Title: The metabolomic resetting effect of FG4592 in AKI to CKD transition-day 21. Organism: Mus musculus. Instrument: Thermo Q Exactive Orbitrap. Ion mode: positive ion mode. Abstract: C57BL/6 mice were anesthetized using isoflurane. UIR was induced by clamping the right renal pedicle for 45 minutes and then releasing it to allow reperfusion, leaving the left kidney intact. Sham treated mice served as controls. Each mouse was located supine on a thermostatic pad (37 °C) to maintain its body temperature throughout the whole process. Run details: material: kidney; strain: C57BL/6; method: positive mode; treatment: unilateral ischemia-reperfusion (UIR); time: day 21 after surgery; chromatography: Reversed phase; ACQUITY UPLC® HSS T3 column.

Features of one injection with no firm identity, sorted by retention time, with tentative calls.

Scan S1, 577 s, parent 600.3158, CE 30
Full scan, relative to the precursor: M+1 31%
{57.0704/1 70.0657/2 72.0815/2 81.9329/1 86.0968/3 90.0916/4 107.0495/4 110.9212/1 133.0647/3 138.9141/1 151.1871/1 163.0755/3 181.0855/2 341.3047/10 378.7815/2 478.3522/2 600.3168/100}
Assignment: Fragments with one fitting formula: 107.0495 C7H7O+, 90.0916 C4H12NO+, 86.0968 C5H12N+, 72.0815 C4H10N+, 70.0657 C4H8N+, 57.0704 C4H9+. Often a marker: 86.0968 (leucine or isoleucine immonium), 70.0657 (proline immonium); isomers are possible.

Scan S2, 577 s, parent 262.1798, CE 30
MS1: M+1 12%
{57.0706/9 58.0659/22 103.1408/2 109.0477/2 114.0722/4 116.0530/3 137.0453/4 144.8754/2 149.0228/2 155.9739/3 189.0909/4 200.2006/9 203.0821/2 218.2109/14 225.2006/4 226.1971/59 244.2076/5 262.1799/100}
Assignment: The ion is C16H24NO2+. A better scan would help confirm this.

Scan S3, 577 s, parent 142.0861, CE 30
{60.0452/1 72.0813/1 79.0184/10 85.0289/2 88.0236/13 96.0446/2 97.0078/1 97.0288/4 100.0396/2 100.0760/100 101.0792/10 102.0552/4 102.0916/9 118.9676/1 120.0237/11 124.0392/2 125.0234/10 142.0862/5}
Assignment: Ion C7H12NO2+, likely [M+H]+ of C7H11NO2; structure open. (p = 0.80) The spectrum may be mixed.
Annotated peaks: 79.0184 C5H3O+ loss of C2H9NO; 97.0288 C5H5O2+ loss of C2H7N; 100.0760 C5H10NO+ loss of C2H2O; 142.0862 C7H12NO2+ (precursor)

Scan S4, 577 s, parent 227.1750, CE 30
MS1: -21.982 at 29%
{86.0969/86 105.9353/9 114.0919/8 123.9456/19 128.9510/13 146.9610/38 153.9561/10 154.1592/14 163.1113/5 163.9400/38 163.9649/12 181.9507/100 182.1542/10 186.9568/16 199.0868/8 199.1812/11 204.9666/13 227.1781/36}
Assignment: Ion C12H23N2O2+, likely [M+H]+ of C12H22N2O2; structure open. Some main peaks are unassigned, so the spectrum may be mixed.

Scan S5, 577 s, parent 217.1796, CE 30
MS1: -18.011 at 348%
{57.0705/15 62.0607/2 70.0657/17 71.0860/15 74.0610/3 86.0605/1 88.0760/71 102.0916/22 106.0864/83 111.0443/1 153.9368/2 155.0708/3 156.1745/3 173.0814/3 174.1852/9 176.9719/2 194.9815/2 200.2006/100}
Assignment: Fragments with one fitting formula: 71.0860 C5H11+, 57.0705 C4H9+.

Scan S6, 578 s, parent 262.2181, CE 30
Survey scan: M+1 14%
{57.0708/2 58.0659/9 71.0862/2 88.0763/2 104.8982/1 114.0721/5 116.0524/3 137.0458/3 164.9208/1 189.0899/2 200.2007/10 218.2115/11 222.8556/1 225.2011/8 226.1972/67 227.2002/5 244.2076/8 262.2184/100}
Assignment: Neutral losses: H2O to 244.2076, 2 H2O to 226.1972.

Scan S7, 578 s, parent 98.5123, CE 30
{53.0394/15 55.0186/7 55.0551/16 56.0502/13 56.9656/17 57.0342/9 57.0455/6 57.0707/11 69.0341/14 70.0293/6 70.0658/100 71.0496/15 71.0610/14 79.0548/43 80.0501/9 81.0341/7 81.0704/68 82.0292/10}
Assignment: Not annotated. The spectrum may be mixed.

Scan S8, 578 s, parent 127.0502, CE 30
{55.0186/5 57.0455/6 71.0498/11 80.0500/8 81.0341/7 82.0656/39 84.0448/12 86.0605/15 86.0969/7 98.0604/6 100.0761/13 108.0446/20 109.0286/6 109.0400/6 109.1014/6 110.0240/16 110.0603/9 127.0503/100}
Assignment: Ion C5H7N2O2+, likely [M+H]+ of C5H6N2O2; structure open. The spectrum may be mixed.

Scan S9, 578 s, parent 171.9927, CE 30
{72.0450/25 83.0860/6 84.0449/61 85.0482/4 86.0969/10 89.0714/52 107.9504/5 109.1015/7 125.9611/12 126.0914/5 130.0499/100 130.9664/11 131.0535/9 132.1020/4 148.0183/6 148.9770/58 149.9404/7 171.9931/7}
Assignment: Not annotated.

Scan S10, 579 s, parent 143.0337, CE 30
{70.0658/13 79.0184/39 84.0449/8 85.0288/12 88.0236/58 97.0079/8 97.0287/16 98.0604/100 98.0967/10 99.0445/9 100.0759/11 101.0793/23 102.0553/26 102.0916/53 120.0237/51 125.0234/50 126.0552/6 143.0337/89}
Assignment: Neutral losses: H2O to 125.0234, CH2O2 + H2O to 79.0184. Fragments with one fitting formula: 125.0234 C6H5O3+, 99.0445 C5H7O2+, 97.0287 C5H5O2+, 85.0288 C4H5O2+, 79.0184 C5H3O+. The spectrum may be mixed.

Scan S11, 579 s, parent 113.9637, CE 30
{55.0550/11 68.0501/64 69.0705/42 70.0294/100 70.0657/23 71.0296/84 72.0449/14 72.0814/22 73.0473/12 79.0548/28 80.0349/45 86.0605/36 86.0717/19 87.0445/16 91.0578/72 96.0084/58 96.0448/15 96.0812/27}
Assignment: No confident match or formula. The spectrum may be mixed.

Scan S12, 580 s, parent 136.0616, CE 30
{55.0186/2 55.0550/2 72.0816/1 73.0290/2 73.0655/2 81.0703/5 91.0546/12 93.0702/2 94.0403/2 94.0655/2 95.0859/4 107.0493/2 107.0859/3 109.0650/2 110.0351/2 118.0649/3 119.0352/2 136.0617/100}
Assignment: Tentative composition C5H6N5+.

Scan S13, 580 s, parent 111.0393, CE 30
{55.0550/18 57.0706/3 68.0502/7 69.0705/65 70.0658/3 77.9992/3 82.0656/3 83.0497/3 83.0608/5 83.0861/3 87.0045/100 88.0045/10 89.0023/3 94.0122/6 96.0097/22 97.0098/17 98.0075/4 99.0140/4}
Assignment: Unknown. The spectrum may be mixed.

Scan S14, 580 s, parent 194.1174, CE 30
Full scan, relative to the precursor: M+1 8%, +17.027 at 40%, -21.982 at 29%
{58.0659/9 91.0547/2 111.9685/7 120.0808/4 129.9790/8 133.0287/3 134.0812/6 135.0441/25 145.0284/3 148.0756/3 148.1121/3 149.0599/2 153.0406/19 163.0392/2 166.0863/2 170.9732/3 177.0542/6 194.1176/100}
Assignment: Tentative composition C11H16NO2+.

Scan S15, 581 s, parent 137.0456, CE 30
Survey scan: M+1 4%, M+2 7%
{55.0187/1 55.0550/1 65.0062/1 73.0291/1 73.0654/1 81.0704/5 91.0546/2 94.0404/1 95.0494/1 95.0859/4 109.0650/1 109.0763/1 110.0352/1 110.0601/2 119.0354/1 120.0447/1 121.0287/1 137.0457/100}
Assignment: The ion is C5H5N4O+.
